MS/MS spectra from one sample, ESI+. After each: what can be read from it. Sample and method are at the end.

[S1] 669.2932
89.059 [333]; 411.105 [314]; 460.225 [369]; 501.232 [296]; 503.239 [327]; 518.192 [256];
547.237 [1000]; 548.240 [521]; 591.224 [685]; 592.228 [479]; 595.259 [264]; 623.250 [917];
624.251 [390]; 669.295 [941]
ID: Neutral losses: C2H6O to 623.250. Small ions: 89.059 C4H9O2+. Possible markers: 89.059 (polyethylene glycol unit). Observed at 8.3 min.

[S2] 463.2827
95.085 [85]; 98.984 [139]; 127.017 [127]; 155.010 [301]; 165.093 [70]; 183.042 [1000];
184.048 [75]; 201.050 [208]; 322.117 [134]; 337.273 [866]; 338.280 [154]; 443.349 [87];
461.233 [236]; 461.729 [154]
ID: Fragment formulas: 337.273 C21H37O3+, 183.042 C5H12O5P+. Tentatively CCCCCC=CCC=CCCCCCCCC(=O)OCC(O)COP(=O)(O)OCC or a related isomer (C23H43O7P, [M+H]+). Estimated probability 0.52. Observed at 8.3 min.
Candidates for C23H43O7P [M+H]+, with the chance of each: CCCCCC=CCC=CCCCCCCCC(=O)OCC(O)COP(=O)(O)OCC (0.41) | CCCCCC=CCC=CCCCCCCCC(=O)OC(CO)COP(=O)(O)OCC (in silico) (0.05) | not listed (0.54)

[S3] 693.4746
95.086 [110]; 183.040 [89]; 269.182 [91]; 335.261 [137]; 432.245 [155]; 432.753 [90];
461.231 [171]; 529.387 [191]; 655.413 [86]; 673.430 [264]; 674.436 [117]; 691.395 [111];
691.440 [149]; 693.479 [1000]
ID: Best ion formula, uncertain: C34H70NaO12+. Another ion of the same compound would help confirm this. Observed at 8.3 min.

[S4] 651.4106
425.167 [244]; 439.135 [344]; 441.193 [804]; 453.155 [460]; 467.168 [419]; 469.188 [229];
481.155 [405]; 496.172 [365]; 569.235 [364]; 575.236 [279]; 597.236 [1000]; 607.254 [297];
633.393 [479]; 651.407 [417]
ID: Best ion formula, uncertain: C36H59O10+. Much of the strong signal is not assigned to this ion. Observed at 8.4 min.

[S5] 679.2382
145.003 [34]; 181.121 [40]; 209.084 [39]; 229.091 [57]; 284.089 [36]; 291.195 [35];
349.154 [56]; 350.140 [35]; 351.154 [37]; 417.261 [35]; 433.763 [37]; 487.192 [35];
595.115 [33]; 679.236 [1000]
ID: Best ion formula, uncertain: C35H36N4NaO9+. Another ion of the same compound would help confirm this. Estimated probability 0.83. Observed at 8.4 min.

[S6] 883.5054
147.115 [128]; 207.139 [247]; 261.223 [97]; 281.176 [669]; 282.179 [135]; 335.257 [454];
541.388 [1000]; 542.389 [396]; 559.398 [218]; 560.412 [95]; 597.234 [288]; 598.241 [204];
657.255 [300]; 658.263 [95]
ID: Neutral losses: C12H20O10 to 559.398. Observed at 8.4 min.

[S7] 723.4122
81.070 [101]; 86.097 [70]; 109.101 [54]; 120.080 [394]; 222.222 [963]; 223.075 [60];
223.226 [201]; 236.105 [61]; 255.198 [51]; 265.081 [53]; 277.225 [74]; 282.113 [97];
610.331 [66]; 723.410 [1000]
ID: Small ions: 120.080 C8H10N+, 109.101 C8H13+, 81.070 C6H9+. Possible markers: 120.080 (phenylalanine immonium). Observed at 8.3 min.

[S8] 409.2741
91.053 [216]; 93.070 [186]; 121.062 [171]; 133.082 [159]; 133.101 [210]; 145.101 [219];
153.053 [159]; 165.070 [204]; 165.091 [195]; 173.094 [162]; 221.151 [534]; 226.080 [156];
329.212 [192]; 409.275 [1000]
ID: The ion is C27H37O3+. A better scan would help confirm this. Much of the strong signal is not assigned to this ion. Observed at 8.2 min.

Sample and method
Organism or sample type: Citrus sinensis
Acquired on: maXis 4G
Preparation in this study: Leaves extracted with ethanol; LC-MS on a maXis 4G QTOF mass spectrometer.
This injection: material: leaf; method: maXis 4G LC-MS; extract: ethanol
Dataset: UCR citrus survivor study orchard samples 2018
